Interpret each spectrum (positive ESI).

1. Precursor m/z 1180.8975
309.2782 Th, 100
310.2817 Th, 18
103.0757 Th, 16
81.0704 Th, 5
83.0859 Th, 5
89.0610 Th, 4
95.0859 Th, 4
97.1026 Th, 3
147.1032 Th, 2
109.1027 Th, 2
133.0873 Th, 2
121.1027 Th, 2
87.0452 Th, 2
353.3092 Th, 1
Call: Tentative composition C64H126NO17+. RT = 10.5 min.
Peak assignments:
  81.0704 C6H9+
  83.0859 C6H11+
  103.0757 C5H11O2+
  309.2782 C20H37O2+
Chance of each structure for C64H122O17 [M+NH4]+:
  CCCCCCCCC=CCCCCCCCC(=O)OCCOCCOCCOCCOCCOCCOCCOCCOCCOCCOCCOCCOCCOCCOC(=O)CCCCCCCC=CCCCCCCCC (in silico): 0.17
  none of these: 0.83

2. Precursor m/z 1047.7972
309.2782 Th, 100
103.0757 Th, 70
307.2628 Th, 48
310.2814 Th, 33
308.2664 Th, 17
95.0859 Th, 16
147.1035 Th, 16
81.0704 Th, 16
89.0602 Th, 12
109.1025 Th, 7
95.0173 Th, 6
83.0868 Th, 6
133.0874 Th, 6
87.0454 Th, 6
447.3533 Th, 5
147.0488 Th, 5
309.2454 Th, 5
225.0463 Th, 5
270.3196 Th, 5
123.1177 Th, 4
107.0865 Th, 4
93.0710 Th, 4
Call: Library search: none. No confident formula. Small ions: 109.1025 C8H13+, 89.0602 C4H9O2+, 87.0454 C4H7O2+, 83.0868 C6H11+. RT = 9.6 min

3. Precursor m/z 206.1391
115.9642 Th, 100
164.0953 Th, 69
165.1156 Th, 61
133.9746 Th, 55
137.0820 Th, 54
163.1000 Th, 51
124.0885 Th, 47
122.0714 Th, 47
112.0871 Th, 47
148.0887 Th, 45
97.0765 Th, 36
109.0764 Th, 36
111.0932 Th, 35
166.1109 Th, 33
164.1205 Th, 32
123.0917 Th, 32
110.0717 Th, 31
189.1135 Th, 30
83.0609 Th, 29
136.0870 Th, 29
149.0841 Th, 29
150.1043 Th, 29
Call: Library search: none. No confident formula. Precursor loses NH3 to 189.1135. Small ions: 111.0932 C6H11N2+. RT = 9.5 min

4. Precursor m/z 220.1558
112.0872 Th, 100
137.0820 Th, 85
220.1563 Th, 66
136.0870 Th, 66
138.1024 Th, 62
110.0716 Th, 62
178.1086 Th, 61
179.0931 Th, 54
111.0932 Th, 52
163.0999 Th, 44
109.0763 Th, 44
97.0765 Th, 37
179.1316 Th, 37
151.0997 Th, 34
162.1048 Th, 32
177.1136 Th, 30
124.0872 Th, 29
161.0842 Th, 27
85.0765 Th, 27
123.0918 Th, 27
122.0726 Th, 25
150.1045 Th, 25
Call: Tentative composition C11H18N5+. RT = 9.5 min.
Peak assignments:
  85.0765 C4H9N2+ (C7H9N3 lost)
  97.0765 C5H9N2+ (C6H9N3 lost)
  109.0763 C6H9N2+ (C5H9N3 lost)
  110.0716 C5H8N3+ (C6H10N2 lost)
  111.0932 C6H11N2+ (C5H7N3 lost)
  112.0872 C5H10N3+ (C6H8N2 lost)
  122.0726 C6H8N3+ (C5H10N2 lost)
  123.0918 C7H11N2+ (C4H7N3 lost)
  124.0872 C6H10N3+ (C5H8N2 lost)
  136.0870 C7H10N3+ (C4H8N2 lost)
  137.0820 C6H9N4+ (C5H9N lost)
  138.1024 C7H12N3+ (C4H6N2 lost)
  150.1045 C8H12N3+ (C3H6N2 lost)
  151.0997 C7H11N4+ (C4H7N lost)
  161.0842 C8H9N4+ (C3H9N lost)
  162.1048 C9H12N3+ (C2H6N2 lost)
  163.0999 C8H11N4+ (C3H7N lost)
  178.1086 C8H12N5+ (C3H6 lost)
  179.1316 C9H15N4+ (C2H3N lost)
  220.1563 precursor

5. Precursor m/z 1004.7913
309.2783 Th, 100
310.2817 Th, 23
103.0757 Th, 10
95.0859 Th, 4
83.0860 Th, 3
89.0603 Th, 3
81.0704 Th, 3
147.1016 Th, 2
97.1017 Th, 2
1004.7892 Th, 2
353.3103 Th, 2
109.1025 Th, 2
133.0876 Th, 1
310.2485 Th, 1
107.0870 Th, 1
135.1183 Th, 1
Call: Tentative composition C56H110NO13+. This scan alone may not settle the call. RT = 10.7 min.
Peak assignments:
  103.0757 C5H11O2+
  309.2783 C20H37O2+

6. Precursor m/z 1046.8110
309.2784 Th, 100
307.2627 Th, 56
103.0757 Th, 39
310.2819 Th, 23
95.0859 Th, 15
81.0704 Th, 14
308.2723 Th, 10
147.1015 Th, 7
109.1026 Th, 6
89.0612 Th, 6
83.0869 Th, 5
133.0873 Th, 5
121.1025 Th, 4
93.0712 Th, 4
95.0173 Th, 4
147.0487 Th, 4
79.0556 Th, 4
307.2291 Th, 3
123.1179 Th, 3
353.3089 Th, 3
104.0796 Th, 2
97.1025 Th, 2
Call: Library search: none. No confident formula. Small ions: 109.1026 C8H13+, 89.0612 C4H9O2+, 83.0869 C6H11+. RT = 9.4 min

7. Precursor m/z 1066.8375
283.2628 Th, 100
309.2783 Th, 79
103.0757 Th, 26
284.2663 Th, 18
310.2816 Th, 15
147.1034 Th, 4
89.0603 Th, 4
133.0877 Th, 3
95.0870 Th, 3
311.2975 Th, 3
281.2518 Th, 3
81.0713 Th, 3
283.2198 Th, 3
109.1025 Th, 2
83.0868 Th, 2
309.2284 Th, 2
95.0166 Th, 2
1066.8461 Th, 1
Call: Likely formula C58H112O15 ([M+NH4]+, ion C58H116NO15+). RT = 10.3 min.
Peak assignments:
  103.0757 C5H11O2+
  147.1034 C7H15O3+
  283.2628 C18H35O2+
  309.2783 C20H37O2+
  1066.8461 precursor
Chance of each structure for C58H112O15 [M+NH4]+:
  CCCCCCCCC=CCCCCCCCC(=O)OCCOCCOCCOCCOCCOCCOCCOCCOCCOCCOCCOCCOC(=O)CCCCCCCCCCCCCCC (in silico): 0.18
  none of these: 0.82

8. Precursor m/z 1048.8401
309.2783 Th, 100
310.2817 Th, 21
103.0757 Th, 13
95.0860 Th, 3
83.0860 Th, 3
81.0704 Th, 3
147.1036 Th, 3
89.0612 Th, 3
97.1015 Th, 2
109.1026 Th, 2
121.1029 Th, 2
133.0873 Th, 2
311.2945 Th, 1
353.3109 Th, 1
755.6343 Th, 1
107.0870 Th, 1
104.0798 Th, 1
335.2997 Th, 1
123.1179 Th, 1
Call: Likely formula C58H110O14 ([M+NH4]+, ion C58H114NO14+). RT = 10.7 min.
Peak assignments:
  103.0757 C5H11O2+
  309.2783 C20H37O2+
Chance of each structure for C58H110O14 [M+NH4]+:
  CCCCCCCCC=CCCCCCCCC(=O)OCCOCCOCCOCCOCCOCCOCCOCCOCCOCCOCCOC(=O)CCCCCCCC=CCCCCCCCC (in silico): 0.20
  none of these: 0.80

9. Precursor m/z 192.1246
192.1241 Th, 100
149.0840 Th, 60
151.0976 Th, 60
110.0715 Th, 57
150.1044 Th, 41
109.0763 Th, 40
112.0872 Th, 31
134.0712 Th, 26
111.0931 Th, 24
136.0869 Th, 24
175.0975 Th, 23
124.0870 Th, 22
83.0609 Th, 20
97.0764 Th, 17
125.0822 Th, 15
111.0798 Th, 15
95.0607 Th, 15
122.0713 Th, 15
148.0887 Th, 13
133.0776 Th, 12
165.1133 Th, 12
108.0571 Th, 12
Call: Tentative composition C9H14N5+. RT = 9.7 min.
Peak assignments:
  83.0609 C4H7N2+ (C5H7N3 lost)
  95.0607 C5H7N2+ (C4H7N3 lost)
  97.0764 C5H9N2+ (C4H5N3 lost)
  108.0571 C5H6N3+ (C4H8N2 lost)
  109.0763 C6H9N2+ (C3H5N3 lost)
  110.0715 C5H8N3+ (C4H6N2 lost)
  111.0931 C6H11N2+ (C3H3N3 lost)
  112.0872 C5H10N3+ (C4H4N2 lost)
  122.0713 C6H8N3+ (C3H6N2 lost)
  124.0870 C6H10N3+ (C3H4N2 lost)
  125.0822 C5H9N4+ (C4H5N lost)
  133.0776 C8H9N2+ (CH5N3 lost)
  134.0712 C7H8N3+ (C2H6N2 lost)
  136.0869 C7H10N3+ (C2H4N2 lost)
  148.0887 C8H10N3+ (CH4N2 lost)
  149.0840 C7H9N4+ (C2H5N lost)
  150.1044 C8H12N3+ (CH2N2 lost)
  151.0976 C7H11N4+ (C2H3N lost)
  165.1133 C8H13N4+ (HCN lost)
  175.0975 C9H11N4+ (NH3 lost)
  192.1241 precursor

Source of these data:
MS platform: Q Exactive
Study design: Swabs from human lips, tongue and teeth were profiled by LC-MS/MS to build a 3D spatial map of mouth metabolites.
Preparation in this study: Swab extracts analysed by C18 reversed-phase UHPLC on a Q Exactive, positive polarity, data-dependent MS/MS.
Run type: standard
Method: C18 RP-UHPLC, Q Exactive, positive mode
Data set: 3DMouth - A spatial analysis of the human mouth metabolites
Keywords: Human, Swab, Mouth, Teeth
